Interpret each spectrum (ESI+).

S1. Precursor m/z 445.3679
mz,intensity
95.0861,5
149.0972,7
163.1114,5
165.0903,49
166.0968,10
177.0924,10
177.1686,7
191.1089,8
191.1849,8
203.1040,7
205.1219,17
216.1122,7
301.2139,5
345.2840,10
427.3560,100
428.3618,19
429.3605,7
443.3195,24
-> Composition C29H49O3+; not identified further. This scan alone may not settle the call. Observed at 443 s.
Fragment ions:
95.0861 C7H11+
163.1114 C11H15O+
165.0903 C10H13O2+
205.1219 C13H17O2+
427.3560 C29H47O2+ (loss of H2O)
Structure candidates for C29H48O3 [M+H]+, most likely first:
b-hydroxy-4b-methyl-5a-cholest-7-ene-4a-carboxylate, CC(C)CCCC(C)C1CCC2C3=CCC4C(C)(CCC(O)C4(C)C(=O)O)C3CCC21C, p=0.13
not listed, p=0.87

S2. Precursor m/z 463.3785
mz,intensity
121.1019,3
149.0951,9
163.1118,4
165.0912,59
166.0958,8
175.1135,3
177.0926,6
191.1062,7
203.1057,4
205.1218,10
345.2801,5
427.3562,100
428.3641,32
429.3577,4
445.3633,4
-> [M+H]+ of C29H50O4; a weak lead is Cc1c(C)c2c(c(C)c1O)CCC(C)(CCCC(C)CCCC(C)(O)CCCC(C)(C)O)O2 or something close to it. Likely class: Prenol lipids. Observed at 443 s.
Fragment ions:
149.0951 C10H13O+
165.0912 C10H13O2+
191.1062 C12H15O2+
203.1057 C13H15O2+
205.1218 C13H17O2+
427.3562 C29H47O2+ (loss of 2 H2O)
428.3641 C29H48O2+•
Structure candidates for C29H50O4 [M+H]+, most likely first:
Cc1c(C)c2c(c(C)c1O)CCC(C)(CCCC(C)CCCC(C)(O)CCCC(C)(C)O)O2, p=0.37
CC1=C(C)C(=O)C(CCC(C)(O)CCCC(C)CCCC(C)CCCC(C)(C)O)=C(C)C1=O, p=0.10
Cc1c(C)c2c(c(C)c1O)CCC(C)(CCCC(C)CC(O)CC(C)CCCC(C)(C)O)O2, p=0.09
Cc1c(C)c2c(c(C)c1O)CC(O)C(C)(CCCC(C)CCCC(C)CCCC(C)CO)O2 (in silico), p=0.04
not listed, p=0.40

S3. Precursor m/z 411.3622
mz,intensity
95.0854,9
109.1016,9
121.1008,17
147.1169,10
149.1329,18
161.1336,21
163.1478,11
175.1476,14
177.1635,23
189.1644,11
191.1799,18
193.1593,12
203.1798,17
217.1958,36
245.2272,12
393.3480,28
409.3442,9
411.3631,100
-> Likely formula C29H46O ([M+H]+, ion C29H47O+). Observed at 445 s.
Fragment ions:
95.0854 C7H11+
109.1016 C8H13+
121.1008 C9H13+
147.1169 C11H15+
149.1329 C11H17+
163.1478 C12H19+
175.1476 C13H19+
177.1635 C13H21+
191.1799 C14H23+
203.1798 C15H23+
411.3631 C29H47O+ precursor
Structure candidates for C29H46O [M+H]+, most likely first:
CC1(C)CCC2CCC3(C)C(=CCC4C5(C)CCC(=O)C(C)(C)C5CCC43C)C2C1, p=0.29
CC1CCC2(C)CCC3(C)C(=CCC4C5(C)CCC(=O)C(C)C5CCC43C)C2C1C, p=0.03
not listed, p=0.68

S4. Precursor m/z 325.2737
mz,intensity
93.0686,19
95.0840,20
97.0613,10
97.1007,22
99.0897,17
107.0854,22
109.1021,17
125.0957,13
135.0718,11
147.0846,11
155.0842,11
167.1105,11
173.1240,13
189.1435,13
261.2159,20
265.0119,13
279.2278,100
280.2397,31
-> Composition C20H37O3+; not identified further. Observed at 445 s.

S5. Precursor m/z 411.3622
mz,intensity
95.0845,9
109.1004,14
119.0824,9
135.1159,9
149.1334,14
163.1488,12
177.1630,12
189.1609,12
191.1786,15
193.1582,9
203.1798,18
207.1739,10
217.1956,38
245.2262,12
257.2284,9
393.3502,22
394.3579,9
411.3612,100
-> Likely formula C29H46O ([M+H]+, ion C29H47O+). Likely class: Prenol lipids. Observed at 446 s.
Fragment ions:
95.0845 C7H11+
109.1004 C8H13+
135.1159 C10H15+
177.1630 C13H21+
191.1786 C14H23+
193.1582 C13H21O+
203.1798 C15H23+
207.1739 C14H23O+
245.2262 C18H29+ (loss of C11H18O)
393.3502 C29H45+ (loss of H2O)
394.3579 C29H46+•
411.3612 C29H47O+ precursor
Structure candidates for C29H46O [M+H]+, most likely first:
CC1(C)CCC2CCC3(C)C(=CCC4C5(C)CCC(=O)C(C)(C)C5CCC43C)C2C1, p=0.29
CC1CCC2(C)CCC3(C)C(=CCC4C5(C)CCC(=O)C(C)C5CCC43C)C2C1C, p=0.03
not listed, p=0.68

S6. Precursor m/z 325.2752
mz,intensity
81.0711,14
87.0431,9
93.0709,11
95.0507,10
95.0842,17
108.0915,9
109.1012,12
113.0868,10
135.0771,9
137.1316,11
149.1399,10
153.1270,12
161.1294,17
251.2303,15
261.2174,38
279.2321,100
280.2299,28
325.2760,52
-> Neutral losses: C2H6O to 279.2321. Low-mass fragments fit 153.1270 C10H17O+, 149.1399 C5H17N4O+, 109.1012 C8H13+. Observed at 447 s.

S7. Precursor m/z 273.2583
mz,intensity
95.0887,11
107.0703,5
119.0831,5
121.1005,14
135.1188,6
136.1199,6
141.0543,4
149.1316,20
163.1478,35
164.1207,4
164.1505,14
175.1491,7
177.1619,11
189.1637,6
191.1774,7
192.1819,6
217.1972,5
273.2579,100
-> Composition C20H33+; not identified further. Observed at 447 s.

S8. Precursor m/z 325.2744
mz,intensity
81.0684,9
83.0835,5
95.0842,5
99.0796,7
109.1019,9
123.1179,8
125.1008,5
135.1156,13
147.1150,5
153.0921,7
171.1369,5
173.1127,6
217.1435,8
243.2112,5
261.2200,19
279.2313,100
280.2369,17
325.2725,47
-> Composition C20H37O3+; not identified further. This scan alone may not settle the call. Observed at 449 s.
Fragment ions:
99.0796 C6H11O+
109.1019 C8H13+
135.1156 C10H15+ (loss of C10H22O3)
171.1369 C10H19O2+ (loss of C10H18O)
243.2112 C18H27+ (loss of C2H10O3)
261.2200 C18H29O+ (loss of C2H8O2)
279.2313 C18H31O2+ (loss of C2H6O)
325.2725 C20H37O3+ precursor

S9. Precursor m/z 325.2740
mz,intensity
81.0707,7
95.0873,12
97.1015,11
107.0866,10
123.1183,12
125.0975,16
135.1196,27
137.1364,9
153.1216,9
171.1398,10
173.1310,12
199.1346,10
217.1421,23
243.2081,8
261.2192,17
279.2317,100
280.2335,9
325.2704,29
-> A weak lead: FA 18:2;O ethyl ester, C20H36O3, [M+H]+. Observed at 450 s.

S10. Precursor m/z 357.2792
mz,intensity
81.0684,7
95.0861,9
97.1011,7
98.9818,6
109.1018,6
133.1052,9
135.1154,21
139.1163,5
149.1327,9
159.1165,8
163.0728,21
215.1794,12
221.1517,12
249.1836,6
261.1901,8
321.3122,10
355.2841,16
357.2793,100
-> Composition C24H37O2+; not identified further. This scan alone may not settle the call. Observed at 451 s.

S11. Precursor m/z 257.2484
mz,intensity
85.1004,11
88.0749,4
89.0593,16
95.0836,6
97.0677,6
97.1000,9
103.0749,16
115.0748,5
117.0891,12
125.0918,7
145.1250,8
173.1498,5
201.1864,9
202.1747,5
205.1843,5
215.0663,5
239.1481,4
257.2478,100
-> Composition C16H33O2+; not identified further. Observed at 451 s.

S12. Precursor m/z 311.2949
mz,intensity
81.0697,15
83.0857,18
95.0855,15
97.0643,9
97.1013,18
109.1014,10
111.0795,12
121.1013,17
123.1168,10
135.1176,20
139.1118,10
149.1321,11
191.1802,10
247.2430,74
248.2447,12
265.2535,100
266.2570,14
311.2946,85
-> Composition C20H39O2+; not identified further. Observed at 454 s.

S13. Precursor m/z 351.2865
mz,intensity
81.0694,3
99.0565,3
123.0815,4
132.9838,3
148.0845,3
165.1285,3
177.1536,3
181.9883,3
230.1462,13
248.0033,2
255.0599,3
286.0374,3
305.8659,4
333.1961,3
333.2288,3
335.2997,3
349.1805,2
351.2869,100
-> Composition C20H40NaO3+; not identified further. This ion alone may not settle the call. Observed at 454 s.

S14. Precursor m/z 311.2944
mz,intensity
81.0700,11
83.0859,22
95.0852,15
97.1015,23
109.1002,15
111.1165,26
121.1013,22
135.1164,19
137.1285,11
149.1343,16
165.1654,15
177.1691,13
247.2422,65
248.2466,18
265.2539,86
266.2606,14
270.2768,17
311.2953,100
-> Composition C20H39O2+; not identified further. Observed at 455 s.
Fragment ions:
81.0700 C6H9+
83.0859 C6H11+
95.0852 C7H11+
97.1015 C7H13+
109.1002 C8H13+
111.1165 C8H15+
121.1013 C9H13+ (loss of C11H26O2)
135.1164 C10H15+ (loss of C10H24O2)
247.2422 C18H31+ (loss of C2H8O2)
311.2953 C20H39O2+ precursor

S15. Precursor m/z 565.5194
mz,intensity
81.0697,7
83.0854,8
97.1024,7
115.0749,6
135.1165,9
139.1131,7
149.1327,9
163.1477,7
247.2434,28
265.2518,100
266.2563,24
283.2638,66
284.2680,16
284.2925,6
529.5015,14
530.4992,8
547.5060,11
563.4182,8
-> Composition C36H69O4+; not identified further. Observed at 459 s.

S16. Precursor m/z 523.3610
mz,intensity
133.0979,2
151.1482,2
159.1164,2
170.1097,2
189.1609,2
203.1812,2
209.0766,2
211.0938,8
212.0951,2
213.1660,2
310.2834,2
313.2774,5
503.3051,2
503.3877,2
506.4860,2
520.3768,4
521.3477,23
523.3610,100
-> Best ion formula, uncertain: C30H51O7+. This scan alone may not settle the call. Observed at 459 s.

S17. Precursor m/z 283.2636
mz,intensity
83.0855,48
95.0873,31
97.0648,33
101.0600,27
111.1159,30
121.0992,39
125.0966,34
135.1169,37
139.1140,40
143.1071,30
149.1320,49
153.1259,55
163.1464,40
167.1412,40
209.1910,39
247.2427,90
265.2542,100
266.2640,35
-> Composition C18H35O2+; not identified further. This scan alone may not settle the call. Observed at 460 s.

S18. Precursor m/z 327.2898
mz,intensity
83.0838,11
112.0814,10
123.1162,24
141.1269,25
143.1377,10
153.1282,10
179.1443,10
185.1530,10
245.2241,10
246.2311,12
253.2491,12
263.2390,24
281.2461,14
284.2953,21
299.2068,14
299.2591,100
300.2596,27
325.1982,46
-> Best ion formula, uncertain: C20H39O3+. Observed at 461 s.

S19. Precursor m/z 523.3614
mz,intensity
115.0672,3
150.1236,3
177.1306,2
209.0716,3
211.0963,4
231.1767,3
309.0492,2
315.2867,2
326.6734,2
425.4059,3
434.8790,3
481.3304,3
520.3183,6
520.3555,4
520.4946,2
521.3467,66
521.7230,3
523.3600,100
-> Best ion formula, uncertain: C30H51O7+. This scan alone may not settle the call. Observed at 461 s.

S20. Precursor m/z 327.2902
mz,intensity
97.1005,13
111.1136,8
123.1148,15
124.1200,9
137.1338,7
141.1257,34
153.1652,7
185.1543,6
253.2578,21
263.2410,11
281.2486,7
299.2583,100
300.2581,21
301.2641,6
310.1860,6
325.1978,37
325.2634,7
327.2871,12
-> Best ion formula, uncertain: C20H39O3+. This scan alone may not settle the call. Observed at 462 s.

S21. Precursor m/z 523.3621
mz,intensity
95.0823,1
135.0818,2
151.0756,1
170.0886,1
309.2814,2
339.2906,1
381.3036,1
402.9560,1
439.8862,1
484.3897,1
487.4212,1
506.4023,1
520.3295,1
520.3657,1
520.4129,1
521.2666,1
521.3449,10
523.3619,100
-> Best ion formula, uncertain: C30H51O7+. This scan alone may not settle the call. Observed at 463 s.

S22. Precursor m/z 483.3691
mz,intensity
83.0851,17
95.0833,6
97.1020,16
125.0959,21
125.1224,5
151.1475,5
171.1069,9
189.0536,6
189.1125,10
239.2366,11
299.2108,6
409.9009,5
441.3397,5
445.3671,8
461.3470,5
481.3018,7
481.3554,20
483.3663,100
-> Low-mass fragments fit 151.1475 C11H19+, 125.0959 C8H13O+, 83.0851 C6H11+. Observed at 464 s.

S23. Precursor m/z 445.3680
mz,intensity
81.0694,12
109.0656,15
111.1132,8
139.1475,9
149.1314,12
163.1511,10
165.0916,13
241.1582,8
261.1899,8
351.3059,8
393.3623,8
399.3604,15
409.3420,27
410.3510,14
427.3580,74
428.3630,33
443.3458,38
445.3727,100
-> Low-mass fragments fit 139.1475 C10H19+, 81.0694 C6H9+. Observed at 464 s.

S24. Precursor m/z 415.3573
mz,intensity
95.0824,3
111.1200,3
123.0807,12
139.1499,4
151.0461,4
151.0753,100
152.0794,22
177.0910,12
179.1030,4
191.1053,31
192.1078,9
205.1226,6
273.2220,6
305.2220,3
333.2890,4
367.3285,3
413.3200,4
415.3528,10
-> Best ion formula, uncertain: C28H47O2+. Likely class: Prenol lipids. Observed at 465 s.
Fragment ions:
123.0807 C8H11O+
151.0753 C9H11O2+
177.0910 C11H13O2+
191.1053 C12H15O2+
205.1226 C13H17O2+
415.3528 C28H47O2+ precursor
Structure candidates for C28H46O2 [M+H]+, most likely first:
CC(C)=CCCC(C)CCCC(C)CCCC1(C)CCc2cc(O)c(C)c(C)c2O1, p=0.28
CC(C)=CCCC(C)CCCC(C)CCCC1(C)CCc2c(C)c(O)cc(C)c2O1, p=0.13
not listed, p=0.59

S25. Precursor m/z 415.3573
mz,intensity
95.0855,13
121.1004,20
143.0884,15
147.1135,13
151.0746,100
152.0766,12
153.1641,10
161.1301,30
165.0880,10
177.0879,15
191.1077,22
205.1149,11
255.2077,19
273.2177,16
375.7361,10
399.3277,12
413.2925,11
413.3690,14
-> Best ion formula, uncertain: C28H47O2+. Observed at 467 s.

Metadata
Sample origin: Homo sapiens
Mass spectrometer: maXis
Preparation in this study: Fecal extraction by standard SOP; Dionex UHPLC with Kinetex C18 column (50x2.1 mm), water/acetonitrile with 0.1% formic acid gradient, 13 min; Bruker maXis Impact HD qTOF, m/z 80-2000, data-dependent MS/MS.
Material: feces
Dataset: Danone fermentation study
Accession: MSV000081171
